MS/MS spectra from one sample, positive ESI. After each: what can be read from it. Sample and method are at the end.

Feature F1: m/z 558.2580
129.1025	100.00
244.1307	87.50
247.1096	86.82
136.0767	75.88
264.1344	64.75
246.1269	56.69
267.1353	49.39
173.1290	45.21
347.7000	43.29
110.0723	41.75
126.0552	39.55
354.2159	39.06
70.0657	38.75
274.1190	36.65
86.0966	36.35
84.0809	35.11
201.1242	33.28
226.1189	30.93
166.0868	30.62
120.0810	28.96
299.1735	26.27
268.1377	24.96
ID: Likely formula C27H35N5O8 ([M+H]+, ion C27H36N5O8+). A better scan would help confirm this. RT = 3.2 min.
Possible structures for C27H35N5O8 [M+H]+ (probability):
CC(O)C(NC(=O)C(Cc1ccc(O)cc1)NC(=O)C(N)CCC(N)=O)C(=O)NC(Cc1ccccc1)C(=O)O (in silico) 17%
not listed 83%

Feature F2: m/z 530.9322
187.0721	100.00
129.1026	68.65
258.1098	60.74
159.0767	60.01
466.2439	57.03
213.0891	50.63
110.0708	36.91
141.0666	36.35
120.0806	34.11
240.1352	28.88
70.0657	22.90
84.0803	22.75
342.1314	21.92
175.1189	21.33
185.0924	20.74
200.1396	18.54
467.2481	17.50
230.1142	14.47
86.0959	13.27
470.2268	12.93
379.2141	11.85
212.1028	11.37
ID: Fragments with one fitting formula: 159.0767 C6H11N2O3+, 120.0806 C8H10N+, 110.0708 C5H8N3+, 86.0959 C5H12N+, 84.0803 C5H10N+, 70.0657 C4H8N+. Commonly read as 120.0806 (phenylalanine immonium), 110.0708 (histidine immonium), 84.0803 (lysine or pipecolate immonium), though other structures fit. RT = 3.2 min

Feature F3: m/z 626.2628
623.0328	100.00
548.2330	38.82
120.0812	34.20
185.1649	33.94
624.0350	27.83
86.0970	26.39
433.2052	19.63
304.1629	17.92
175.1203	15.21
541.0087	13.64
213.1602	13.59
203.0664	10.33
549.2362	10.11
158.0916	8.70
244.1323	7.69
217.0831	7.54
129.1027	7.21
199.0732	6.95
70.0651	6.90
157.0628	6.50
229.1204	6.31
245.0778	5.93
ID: Fragments with one fitting formula: 120.0812 C8H10N+, 86.0970 C5H12N+, 70.0651 C4H8N+. Commonly read as 120.0812 (phenylalanine immonium), 86.0970 (leucine or isoleucine immonium), though other structures fit. RT = 3.2 min

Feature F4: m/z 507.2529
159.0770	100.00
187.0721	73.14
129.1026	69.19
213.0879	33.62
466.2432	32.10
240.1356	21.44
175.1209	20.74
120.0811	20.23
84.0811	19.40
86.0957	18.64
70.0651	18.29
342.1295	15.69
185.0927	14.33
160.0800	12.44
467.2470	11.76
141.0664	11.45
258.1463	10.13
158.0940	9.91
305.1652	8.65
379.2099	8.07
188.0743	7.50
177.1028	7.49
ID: Tentative formulas, best first: C26H39N2O6S+ (94% of fragment height). Fragments with one fitting formula: 120.0811 C8H10N+, 86.0957 C5H12N+, 84.0811 C5H10N+, 70.0651 C4H8N+. Commonly read as 120.0811 (phenylalanine immonium), 86.0957 (leucine or isoleucine immonium), 84.0811 (lysine or pipecolate immonium), though other structures fit. RT = 3.3 min

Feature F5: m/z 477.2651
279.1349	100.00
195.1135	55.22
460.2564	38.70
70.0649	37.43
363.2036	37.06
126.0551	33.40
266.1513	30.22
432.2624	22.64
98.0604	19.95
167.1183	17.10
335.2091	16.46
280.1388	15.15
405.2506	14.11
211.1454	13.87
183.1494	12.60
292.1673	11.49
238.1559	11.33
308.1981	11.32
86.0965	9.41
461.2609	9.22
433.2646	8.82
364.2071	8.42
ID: Fragments with one fitting formula: 167.1183 C9H15N2O+, 98.0604 C5H8NO+, 86.0965 C5H12N+, 70.0649 C4H8N+. Commonly read as 70.0649 (proline immonium), though other structures fit. RT = 3.4 min

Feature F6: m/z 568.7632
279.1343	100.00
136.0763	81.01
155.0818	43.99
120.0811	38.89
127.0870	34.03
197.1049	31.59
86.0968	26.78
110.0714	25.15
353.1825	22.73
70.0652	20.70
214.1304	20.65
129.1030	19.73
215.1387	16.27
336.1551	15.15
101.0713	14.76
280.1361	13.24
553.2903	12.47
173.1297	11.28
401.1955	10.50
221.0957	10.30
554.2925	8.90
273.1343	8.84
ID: Fragments with one fitting formula: 136.0763 C8H10NO+, 127.0870 C6H11N2O+, 120.0811 C8H10N+, 101.0713 C4H9N2O+, 86.0968 C5H12N+, 70.0652 C4H8N+. Commonly read as 136.0763 (tyrosine immonium), 120.0811 (phenylalanine immonium), 86.0968 (leucine or isoleucine immonium), though other structures fit. RT = 3.4 min

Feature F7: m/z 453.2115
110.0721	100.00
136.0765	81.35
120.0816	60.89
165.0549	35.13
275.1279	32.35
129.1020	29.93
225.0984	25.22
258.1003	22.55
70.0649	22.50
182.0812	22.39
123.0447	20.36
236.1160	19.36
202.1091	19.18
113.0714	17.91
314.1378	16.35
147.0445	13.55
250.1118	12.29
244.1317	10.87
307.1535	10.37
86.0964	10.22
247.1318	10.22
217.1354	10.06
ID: Losses from the precursor: C6H10O4 to 307.1535. Fragments with one fitting formula: 136.0765 C8H10NO+, 123.0447 C7H7O2+, 120.0816 C8H10N+, 113.0714 C5H9N2O+, 86.0964 C5H12N+, 70.0649 C4H8N+. Commonly read as 136.0765 (tyrosine immonium), 120.0816 (phenylalanine immonium), 70.0649 (proline immonium), though other structures fit. RT = 3.5 min

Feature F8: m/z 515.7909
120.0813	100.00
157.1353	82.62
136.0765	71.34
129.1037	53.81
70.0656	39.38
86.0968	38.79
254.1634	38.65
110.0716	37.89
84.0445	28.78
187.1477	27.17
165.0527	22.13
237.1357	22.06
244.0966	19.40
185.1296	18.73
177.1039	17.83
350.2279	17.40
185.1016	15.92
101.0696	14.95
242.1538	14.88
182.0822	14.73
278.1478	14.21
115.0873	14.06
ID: Fragments with one fitting formula: 136.0765 C8H10NO+, 120.0813 C8H10N+, 115.0873 C5H11N2O+, 86.0968 C5H12N+, 84.0445 C4H6NO+, 70.0656 C4H8N+. Commonly read as 136.0765 (tyrosine immonium), 120.0813 (phenylalanine immonium), 86.0968 (leucine or isoleucine immonium), though other structures fit. RT = 3.5 min

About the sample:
Organism: Homo sapiens
Acquired on: maXis
Preparation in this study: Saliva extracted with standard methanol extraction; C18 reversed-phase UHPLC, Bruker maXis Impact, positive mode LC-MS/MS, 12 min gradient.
Sample metadata: time: time point 6; material: saliva; extract: methanol
Project: SEED - Saliva Metabolomics
